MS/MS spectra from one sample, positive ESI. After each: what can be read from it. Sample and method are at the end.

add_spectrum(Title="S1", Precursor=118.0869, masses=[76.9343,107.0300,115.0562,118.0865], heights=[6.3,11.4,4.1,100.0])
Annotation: Ion formula probably C5H12NO2+. This scan alone may not settle the call. Observed at 3.0 min.

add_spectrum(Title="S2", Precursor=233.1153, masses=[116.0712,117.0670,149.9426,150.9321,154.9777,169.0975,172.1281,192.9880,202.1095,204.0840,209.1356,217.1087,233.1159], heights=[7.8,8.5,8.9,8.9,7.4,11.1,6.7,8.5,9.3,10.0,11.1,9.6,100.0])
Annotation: Ion formula probably C14H17O3+. This scan alone may not settle the call. Observed at 2.6 min.

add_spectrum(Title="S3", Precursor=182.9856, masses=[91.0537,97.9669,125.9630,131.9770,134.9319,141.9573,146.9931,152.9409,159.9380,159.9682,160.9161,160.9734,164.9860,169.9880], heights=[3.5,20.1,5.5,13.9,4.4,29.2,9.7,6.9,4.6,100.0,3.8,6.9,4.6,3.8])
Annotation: Likely inorganic or metal-containing ion. Confidence 0.80. Observed at 2.1 min.

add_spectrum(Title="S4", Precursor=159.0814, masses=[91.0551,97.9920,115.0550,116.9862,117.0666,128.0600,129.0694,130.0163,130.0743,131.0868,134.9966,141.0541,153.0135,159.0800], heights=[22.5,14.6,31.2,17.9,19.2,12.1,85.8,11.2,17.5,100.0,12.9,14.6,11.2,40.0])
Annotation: Ion formula probably C11H11O+. This scan alone may not settle the call. Observed at 2.3 min.

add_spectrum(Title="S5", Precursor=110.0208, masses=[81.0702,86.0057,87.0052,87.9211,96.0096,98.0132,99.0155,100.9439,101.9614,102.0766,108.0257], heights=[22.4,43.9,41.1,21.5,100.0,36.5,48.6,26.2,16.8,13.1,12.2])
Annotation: Probably not a sample metabolite as such: magnesium adduct ion, MgC2H4N3O+. This scan alone may not settle the call. Confidence 0.88. Observed at 2.0 min.

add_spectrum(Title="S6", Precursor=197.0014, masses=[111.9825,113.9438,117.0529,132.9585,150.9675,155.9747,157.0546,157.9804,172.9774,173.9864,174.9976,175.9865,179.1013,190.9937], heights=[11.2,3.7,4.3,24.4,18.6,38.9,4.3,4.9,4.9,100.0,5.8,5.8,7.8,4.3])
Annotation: Likely inorganic or metal-containing ion. Confidence 0.80. Observed at 2.1 min.

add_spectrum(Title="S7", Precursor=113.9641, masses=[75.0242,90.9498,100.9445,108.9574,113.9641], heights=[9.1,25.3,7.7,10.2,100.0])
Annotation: Probably not a sample metabolite as such: iron adduct ion, FeC2H4NO+. This scan alone may not settle the call. Confidence 0.94. Observed at 2.2 min.

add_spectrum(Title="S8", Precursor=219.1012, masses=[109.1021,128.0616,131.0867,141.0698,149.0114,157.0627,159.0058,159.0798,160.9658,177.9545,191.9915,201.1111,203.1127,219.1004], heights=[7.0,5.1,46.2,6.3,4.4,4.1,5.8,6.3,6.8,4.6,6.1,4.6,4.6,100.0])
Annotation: The ion is C13H15O3+. This scan alone may not settle the call. Observed at 2.3 min.

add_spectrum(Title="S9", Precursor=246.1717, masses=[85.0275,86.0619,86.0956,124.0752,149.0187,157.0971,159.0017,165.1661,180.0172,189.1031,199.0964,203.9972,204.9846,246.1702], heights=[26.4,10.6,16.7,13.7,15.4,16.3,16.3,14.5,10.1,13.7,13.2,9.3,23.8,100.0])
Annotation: Ion formula probably C12H24NO4+. This scan alone may not settle the call. Observed at 1.9 min.

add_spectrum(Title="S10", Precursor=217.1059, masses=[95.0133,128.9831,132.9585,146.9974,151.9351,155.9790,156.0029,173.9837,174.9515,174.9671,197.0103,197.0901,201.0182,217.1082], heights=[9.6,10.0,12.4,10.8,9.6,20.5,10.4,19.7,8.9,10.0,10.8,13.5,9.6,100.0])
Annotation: No formula scored well. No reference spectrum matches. Observed at 2.4 min.

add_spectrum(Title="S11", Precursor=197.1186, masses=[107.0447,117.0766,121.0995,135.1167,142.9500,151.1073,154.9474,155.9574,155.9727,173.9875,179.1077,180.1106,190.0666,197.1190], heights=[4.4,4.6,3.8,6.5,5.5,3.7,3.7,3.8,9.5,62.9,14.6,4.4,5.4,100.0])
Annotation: Mass differences fit H2O to 179.1077. Fragments with one fitting formula: 135.1167 C10H15+. No formula scored well. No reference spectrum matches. Observed at 2.3 min.

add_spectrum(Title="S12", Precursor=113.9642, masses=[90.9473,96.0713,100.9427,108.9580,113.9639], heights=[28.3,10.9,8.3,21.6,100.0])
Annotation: Probably not a sample metabolite as such: iron adduct ion, FeC2H4NO+. This scan alone may not settle the call. Confidence 0.94. Observed at 2.1 min.

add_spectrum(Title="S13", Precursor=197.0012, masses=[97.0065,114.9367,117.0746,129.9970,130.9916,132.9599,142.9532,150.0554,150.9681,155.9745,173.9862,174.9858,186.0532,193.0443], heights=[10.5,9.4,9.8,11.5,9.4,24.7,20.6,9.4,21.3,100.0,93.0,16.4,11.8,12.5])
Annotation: Likely inorganic or metal-containing ion. Confidence 0.80. Observed at 2.1 min.

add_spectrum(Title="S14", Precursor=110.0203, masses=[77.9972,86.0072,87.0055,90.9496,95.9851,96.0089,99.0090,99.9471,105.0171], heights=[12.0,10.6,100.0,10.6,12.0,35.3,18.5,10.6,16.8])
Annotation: Probably not a sample metabolite as such: magnesium adduct ion, MgC2H4N3O+. This scan alone may not settle the call. Confidence 0.85. Observed at 1.9 min.

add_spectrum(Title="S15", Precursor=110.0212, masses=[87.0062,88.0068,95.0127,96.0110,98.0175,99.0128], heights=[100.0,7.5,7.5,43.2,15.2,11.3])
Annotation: No formula scored well. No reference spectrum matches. Observed at 1.9 min.

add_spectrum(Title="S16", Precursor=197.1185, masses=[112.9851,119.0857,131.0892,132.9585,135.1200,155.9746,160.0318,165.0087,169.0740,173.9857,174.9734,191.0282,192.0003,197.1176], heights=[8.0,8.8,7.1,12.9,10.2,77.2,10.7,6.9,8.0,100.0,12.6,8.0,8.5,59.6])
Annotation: The ion is C11H17O3+. This scan alone may not settle the call. Some main peaks are unassigned, so the spectrum may be mixed. Observed at 2.2 min.

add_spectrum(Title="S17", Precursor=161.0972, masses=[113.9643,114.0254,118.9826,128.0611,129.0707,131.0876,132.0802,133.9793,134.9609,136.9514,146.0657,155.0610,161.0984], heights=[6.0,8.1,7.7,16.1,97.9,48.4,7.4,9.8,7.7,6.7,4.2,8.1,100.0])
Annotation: Mass differences fit CH2O to 131.0876, CH4O to 129.0707. No formula scored well. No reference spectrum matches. Observed at 2.7 min.

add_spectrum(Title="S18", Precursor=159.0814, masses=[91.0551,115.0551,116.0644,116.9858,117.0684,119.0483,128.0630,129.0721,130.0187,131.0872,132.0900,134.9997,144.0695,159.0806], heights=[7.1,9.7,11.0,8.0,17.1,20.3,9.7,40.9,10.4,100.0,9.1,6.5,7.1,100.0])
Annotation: Ion formula probably C11H11O+. This scan alone may not settle the call. Observed at 2.2 min.

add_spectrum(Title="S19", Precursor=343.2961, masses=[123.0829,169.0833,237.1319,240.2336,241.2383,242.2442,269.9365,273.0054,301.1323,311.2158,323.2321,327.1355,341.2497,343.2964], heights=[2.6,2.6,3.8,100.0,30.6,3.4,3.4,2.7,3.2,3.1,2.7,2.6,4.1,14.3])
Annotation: Ion formula probably C19H39N2O3+. Observed at 3.1 min.

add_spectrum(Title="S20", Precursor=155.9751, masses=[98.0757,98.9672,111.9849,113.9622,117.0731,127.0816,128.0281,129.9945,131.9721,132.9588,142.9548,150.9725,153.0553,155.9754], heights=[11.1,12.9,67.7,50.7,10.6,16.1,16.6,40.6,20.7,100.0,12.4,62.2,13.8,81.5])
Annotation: Likely inorganic or metal-containing ion. Confidence 0.80. Observed at 1.8 min.

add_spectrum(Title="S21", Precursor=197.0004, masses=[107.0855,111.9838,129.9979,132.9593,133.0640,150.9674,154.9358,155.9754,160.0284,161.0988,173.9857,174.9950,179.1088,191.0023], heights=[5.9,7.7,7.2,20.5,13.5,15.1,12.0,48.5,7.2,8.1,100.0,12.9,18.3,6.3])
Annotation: Likely inorganic or metal-containing ion. Confidence 0.80. Observed at 2.2 min.

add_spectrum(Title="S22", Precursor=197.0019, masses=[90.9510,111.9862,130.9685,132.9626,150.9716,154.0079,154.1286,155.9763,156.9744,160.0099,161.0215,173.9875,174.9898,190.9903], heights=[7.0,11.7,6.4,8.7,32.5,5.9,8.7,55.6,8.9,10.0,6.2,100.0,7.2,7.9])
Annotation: Likely inorganic or metal-containing ion. Confidence 0.80. Observed at 1.9 min.

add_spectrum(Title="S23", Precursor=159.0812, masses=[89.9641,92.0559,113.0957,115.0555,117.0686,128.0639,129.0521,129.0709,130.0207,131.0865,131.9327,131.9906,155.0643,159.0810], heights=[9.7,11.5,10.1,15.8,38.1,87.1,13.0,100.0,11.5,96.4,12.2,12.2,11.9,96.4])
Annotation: The ion is C11H11O+. This scan alone may not settle the call. Observed at 2.2 min.

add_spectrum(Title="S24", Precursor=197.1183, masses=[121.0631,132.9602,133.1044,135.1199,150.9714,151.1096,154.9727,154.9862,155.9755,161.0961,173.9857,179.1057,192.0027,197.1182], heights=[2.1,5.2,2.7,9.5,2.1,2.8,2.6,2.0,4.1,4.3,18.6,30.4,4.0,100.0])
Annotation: Mass differences fit 2 H2O to 161.0961. No formula scored well. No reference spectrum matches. Observed at 2.3 min.

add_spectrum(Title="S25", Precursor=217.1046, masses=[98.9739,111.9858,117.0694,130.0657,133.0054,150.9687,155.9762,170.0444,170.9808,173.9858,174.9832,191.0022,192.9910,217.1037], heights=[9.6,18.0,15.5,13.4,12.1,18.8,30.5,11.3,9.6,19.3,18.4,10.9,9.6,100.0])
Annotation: Fragments with one fitting formula: 117.0694 C9H9+. No formula scored well. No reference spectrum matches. Observed at 2.2 min.

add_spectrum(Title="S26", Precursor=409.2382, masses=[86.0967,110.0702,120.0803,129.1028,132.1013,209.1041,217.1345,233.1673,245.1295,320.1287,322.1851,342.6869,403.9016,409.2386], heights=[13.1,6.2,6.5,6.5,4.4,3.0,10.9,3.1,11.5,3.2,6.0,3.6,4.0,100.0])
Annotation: Fragments with one fitting formula: 129.1028 C6H13N2O+, 120.0803 C8H10N+, 86.0967 C5H12N+. Often a marker: 120.0803 (phenylalanine immonium), 86.0967 (leucine or isoleucine immonium); isomers are possible. No formula scored well. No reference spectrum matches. Observed at 2.1 min.

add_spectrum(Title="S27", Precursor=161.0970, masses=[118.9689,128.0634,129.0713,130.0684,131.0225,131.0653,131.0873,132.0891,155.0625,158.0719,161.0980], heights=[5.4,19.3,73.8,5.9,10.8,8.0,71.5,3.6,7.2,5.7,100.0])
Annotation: Mass differences fit CH2O to 131.0873, CH4O to 129.0713. No formula scored well. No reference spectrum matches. Observed at 2.6 min.

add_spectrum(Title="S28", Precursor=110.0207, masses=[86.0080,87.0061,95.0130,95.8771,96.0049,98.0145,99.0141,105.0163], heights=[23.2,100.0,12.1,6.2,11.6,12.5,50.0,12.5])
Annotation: Probably not a sample metabolite as such: magnesium adduct ion, MgC2H4N3O+. This scan alone may not settle the call. Confidence 0.89. Observed at 1.8 min.

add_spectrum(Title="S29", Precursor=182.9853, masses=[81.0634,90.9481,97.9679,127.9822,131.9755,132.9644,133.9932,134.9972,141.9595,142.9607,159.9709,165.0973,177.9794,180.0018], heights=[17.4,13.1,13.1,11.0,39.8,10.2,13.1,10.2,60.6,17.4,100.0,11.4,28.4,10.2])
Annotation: Likely inorganic or metal-containing ion. Confidence 0.80. Observed at 2.2 min.

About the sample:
Organism or sample type: Mus musculus
Mass spectrometer: maXis
Run details: health: autism spectrum disorder model
Dataset: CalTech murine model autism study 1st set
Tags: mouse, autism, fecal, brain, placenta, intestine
